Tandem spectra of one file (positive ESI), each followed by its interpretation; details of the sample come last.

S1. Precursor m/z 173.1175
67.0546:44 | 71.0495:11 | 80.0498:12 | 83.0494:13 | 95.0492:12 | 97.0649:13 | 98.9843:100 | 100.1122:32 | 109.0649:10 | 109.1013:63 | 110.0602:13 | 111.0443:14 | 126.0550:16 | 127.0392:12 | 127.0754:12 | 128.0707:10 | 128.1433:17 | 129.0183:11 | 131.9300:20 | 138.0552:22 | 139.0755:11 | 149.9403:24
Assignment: Ion C9H17O3+, likely [M+H]+ of C9H16O3; structure open. Much of the strong signal is not assigned to this ion. Retention 0.8 min.

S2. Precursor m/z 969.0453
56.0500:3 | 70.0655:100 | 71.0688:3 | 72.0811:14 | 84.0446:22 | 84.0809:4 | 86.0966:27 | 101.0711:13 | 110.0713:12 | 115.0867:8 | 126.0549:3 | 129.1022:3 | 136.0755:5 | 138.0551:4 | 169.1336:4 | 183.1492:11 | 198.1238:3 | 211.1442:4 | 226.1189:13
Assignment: Low-mass fragments fit 115.0867 C5H11N2O+, 110.0713 C5H8N3+, 101.0711 C4H9N2O+, 86.0966 C5H12N+, 84.0446 C4H6NO+, 72.0811 C4H10N+, 70.0655 C4H8N+. Retention 3.7 min.

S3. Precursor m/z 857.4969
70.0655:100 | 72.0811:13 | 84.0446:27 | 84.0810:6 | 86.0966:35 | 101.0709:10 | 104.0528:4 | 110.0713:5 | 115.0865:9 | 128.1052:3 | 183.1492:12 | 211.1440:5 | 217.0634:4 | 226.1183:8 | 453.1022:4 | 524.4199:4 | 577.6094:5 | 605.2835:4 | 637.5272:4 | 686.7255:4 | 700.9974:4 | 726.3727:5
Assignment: Low-mass fragments fit 115.0865 C5H11N2O+, 101.0709 C4H9N2O+, 86.0966 C5H12N+, 84.0810 C5H10N+, 84.0446 C4H6NO+, 72.0811 C4H10N+, 70.0655 C4H8N+. Retention 4.2 min.

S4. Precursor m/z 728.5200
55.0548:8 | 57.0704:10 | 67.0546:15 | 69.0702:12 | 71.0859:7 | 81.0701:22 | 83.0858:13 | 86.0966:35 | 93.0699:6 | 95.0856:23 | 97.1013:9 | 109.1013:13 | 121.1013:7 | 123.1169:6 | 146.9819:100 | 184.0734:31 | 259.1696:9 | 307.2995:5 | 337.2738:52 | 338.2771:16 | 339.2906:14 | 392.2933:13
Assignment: Tentative composition C38H76NNaO8P+. Confidence 0.57. Retention 6.9 min.
Peak formulas, by exact mass: 55.0548 C4H7+ | 57.0704 C4H9+ | 67.0546 C5H7+ | 69.0702 C5H9+ | 71.0859 C5H11+ | 81.0701 C6H9+ | 83.0858 C6H11+ | 86.0966 C5H12N+ | 93.0699 C7H9+ | 95.0856 C7H11+ | 97.1013 C7H13+ | 109.1013 C8H13+ | 121.1013 C9H13+ | 123.1169 C9H15+ | 146.9819 C2H5NaO4P+ | 259.1696 C17H23O2+ | 307.2995 C21H39O+ | 337.2738 C21H37O3+ | 339.2906 C21H39O3+

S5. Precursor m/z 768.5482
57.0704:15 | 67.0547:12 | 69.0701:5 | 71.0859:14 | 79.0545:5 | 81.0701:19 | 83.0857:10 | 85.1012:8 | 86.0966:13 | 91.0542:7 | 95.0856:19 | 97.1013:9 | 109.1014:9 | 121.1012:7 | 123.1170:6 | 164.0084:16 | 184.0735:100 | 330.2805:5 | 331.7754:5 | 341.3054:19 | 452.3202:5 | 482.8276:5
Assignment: Low-mass fragments fit 123.1170 C9H15+, 121.1012 C9H13+, 109.1014 C8H13+, 97.1013 C7H13+, 95.0856 C7H11+, 91.0542 C7H7+, 86.0966 C5H12N+, 85.1012 C6H13+, 83.0857 C6H11+, 81.0701 C6H9+, 79.0545 C6H7+, 71.0859 C5H11+, 67.0547 C5H7+, 57.0704 C4H9+. Retention 8.2 min.

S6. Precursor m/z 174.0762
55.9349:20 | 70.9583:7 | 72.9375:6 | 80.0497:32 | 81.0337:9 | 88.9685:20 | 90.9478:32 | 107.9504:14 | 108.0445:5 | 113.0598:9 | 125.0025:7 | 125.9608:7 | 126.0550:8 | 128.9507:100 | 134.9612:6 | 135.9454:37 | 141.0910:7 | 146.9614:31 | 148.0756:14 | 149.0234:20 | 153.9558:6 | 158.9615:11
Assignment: The ion is C7H12NO4+. This scan alone may not settle the call. Much of the strong signal is not assigned to this ion. Retention 8.7 min.

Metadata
Organism or sample type: Homo sapiens
Mass spectrometer: Q Exactive
Study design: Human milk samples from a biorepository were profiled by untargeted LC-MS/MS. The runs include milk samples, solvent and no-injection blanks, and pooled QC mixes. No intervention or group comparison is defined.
Material: human milk
